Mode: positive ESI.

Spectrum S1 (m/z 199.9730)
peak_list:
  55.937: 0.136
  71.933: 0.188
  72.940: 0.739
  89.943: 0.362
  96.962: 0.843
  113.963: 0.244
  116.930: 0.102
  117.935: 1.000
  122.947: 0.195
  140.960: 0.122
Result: Reads as inorganic or metal-containing ion. (p = 0.80). RT = 1006 s

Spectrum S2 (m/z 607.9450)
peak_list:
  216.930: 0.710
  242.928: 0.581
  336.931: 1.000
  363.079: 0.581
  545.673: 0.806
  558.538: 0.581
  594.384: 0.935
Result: Reads as inorganic or metal-containing ion. (p = 0.65). RT = 992 s

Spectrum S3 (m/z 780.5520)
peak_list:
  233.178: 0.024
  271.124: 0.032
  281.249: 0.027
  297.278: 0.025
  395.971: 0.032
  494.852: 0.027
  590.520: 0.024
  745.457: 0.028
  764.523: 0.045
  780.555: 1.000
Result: Ion formula probably C42H80NNaO8P+. Another ion of the same compound would help confirm this. RT = 787 s

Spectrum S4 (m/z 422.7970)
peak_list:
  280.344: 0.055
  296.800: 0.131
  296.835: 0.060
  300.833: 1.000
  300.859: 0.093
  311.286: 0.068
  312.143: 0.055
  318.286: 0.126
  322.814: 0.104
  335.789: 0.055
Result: Reads as inorganic or metal-containing ion. (p = 0.65). RT = 998 s

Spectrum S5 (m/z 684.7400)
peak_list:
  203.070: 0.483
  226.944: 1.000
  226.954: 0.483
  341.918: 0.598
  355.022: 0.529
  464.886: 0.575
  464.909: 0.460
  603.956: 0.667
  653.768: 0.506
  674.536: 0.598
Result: Reads as inorganic or metal-containing ion. (p = 0.65). RT = 992 s

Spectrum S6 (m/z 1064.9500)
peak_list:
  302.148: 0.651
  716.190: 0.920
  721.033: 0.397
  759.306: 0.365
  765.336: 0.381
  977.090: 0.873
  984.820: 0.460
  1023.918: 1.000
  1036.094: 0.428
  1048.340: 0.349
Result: Ion formula probably C69H126NO6+. This scan alone may not settle the call. RT = 666 s

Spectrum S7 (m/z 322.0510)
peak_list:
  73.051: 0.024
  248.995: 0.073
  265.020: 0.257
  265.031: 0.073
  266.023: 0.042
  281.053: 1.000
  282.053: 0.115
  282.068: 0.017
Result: Reads as siloxane background ion. (p = 0.95). RT = 878 s

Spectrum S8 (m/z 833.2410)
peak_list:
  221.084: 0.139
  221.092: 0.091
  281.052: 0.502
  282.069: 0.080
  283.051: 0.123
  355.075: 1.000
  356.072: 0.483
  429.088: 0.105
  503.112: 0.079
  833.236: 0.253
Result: Reads as siloxane background ion. (p = 0.95). RT = 976 s

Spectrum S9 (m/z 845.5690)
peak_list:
  240.232: 0.289  # C15H30NO+
  241.235: 0.032
  423.288: 1.000
  423.394: 0.012
  423.496: 0.040  # C30H63+
  423.656: 0.015
  424.291: 0.219
  662.513: 0.016
  845.570: 0.596  # precursor
Result: Ion formula probably C40H85N4O10S2+. (p = 0.71). RT = 424 s

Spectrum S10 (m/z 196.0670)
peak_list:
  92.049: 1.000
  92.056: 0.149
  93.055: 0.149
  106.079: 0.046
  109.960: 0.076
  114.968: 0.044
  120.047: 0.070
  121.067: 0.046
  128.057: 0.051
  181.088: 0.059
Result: [M+H]+ of C7H9N5S; best candidate, uncertain: Triapine, NC(=S)NN=Cc1ncccc1N. This scan alone may not settle the call. (p = 0.56). RT = 229 s.
Possible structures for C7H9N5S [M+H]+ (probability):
  Triapine, NC(=S)NN=Cc1ncccc1N (0.56)
  not listed (0.44)

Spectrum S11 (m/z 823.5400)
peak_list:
  89.059: 0.368  # C4H9O2+
  131.073: 0.432
  133.085: 1.000  # C6H13O3+
  133.093: 0.261
  175.099: 0.252
  177.111: 0.560  # C8H17O4+
  211.137: 0.252
  221.141: 0.191
  277.213: 0.381
  277.224: 0.136
Result: Ion formula probably C42H79O15+. Another ion of the same compound would help confirm this. (p = 0.75). RT = 587 s

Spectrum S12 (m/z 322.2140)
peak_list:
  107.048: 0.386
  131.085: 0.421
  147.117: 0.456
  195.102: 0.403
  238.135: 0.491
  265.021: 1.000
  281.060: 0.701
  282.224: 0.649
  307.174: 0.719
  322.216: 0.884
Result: Reads as siloxane background ion. This scan alone may not settle the call. (p = 0.86). RT = 724 s

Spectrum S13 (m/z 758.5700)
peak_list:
  318.094: 0.205
  324.328: 0.113  # C21H42NO+
  342.352: 0.148
  550.508: 0.298
  550.524: 1.000
  551.519: 0.197  # C39H67O+
  568.537: 0.550
  633.904: 0.089
  697.535: 0.137
  758.565: 0.221  # precursor
Result: Likely formula C42H80NO8P ([M+H]+, ion C42H81NO8P+). This scan alone may not settle the call. (p = 0.82). RT = 787 s

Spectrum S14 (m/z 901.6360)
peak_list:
  268.264: 0.190  # C17H34NO+
  269.268: 0.017
  451.320: 0.975
  452.322: 0.138
  718.572: 0.014
  901.633: 1.000  # precursor
Result: Ion formula probably C44H93N4O10S2+. (p = 0.71). RT = 484 s

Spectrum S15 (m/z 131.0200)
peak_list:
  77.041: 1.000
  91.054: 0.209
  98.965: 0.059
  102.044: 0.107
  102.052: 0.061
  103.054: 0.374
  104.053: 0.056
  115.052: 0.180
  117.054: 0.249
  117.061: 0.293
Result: Ion formula probably C2H3N4O3+. Much of the strong signal is not assigned to this ion. RT = 208 s

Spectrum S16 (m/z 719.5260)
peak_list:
  184.081: 0.081
  443.263: 0.111
  447.128: 0.142
  448.172: 0.127
  540.502: 0.101
  577.524: 0.175  # C37H69O4+
  578.521: 1.000
  578.550: 0.172
  579.478: 0.133
  719.528: 0.306  # precursor
Result: Ion formula probably C39H76O9P+. (p = 0.52). RT = 759 s.
Possible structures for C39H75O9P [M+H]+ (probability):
  CCCCCCC=CCCCCCCCCCC(=O)OC(COC(=O)CCCCCCCCCCCCCCC)COP(=O)(O)OCCO (0.44)
  not listed (0.56)

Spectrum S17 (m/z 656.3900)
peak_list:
  98.983: 0.094  # H4O4P+
  161.118: 0.060  # C8H17O3+
  184.075: 1.000
  415.149: 0.061  # C19H28O8P+
  487.285: 0.058  # C25H44O7P+
  522.761: 0.074
  541.834: 0.099
  559.482: 0.096
  572.258: 0.089
  615.254: 0.070
Result: Ion formula probably C34H59NO9P+. (p = 0.60). RT = 686 s

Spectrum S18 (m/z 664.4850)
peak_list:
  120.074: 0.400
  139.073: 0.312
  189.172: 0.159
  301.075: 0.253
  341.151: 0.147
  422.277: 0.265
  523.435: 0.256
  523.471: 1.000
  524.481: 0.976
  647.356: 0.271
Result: Ion formula probably C35H71NO8P+. RT = 684 s

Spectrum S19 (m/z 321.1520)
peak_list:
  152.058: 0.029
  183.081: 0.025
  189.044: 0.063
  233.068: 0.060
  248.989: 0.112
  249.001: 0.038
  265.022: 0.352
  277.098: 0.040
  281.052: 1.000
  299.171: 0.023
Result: Reads as siloxane background ion. (p = 0.95). RT = 583 s

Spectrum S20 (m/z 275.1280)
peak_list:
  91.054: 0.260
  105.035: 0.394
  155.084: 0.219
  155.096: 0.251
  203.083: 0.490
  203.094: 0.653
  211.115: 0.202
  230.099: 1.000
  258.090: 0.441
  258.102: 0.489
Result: Ion formula probably C16H19O4+. This scan alone may not settle the call. Much of the strong signal is not assigned to this ion. RT = 390 s

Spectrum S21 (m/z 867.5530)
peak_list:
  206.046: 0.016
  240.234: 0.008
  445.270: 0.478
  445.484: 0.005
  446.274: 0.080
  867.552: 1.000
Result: Ion formula probably C40H84N4NaO10S2+. Another ion of the same compound would help confirm this. (p = 0.69). RT = 424 s

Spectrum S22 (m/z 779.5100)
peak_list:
  89.061: 0.359  # C4H9O2+
  131.073: 0.136
  133.087: 1.000  # C6H13O3+
  175.094: 0.160
  177.114: 0.288
  177.126: 0.120  # C12H17O+
  233.191: 0.165  # C16H25O+
  277.218: 0.473  # C18H29O2+
  279.159: 0.127  # C16H23O4+
  321.245: 0.161  # C20H33O3+
Result: Ion formula probably C40H75O14+. Another ion of the same compound would help confirm this. (p = 0.59). RT = 586 s

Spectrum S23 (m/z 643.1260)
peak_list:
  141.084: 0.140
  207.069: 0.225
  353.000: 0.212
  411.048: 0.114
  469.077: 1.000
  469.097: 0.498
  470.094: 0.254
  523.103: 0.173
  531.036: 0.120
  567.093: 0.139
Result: Ion formula probably C28H28NaO16+. (p = 0.60). RT = 420 s

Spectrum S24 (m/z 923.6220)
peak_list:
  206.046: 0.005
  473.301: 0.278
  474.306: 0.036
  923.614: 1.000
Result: Ion formula probably C44H92N4NaO10S2+. Another ion of the same compound would help confirm this. (p = 0.66). RT = 484 s

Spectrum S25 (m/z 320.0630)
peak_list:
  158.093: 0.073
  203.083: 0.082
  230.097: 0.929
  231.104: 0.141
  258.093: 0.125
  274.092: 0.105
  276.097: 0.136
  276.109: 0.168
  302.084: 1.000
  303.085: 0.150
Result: Reads as metal adduct ion. (p = 0.53). RT = 405 s

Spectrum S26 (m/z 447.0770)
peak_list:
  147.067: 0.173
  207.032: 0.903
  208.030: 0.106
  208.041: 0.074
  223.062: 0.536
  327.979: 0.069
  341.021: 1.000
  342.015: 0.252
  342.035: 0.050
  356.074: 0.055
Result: Reads as siloxane background ion. (p = 0.95). RT = 735 s

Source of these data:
Source given for the study: cover crops
Preparation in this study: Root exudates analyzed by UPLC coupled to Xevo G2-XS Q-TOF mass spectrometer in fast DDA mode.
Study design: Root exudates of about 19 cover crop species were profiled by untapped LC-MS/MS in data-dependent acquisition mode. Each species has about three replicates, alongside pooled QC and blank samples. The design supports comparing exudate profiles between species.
Sample: material: root exudate
Study: CoverCrop RootExudates LCMS/MS DDA
Accession: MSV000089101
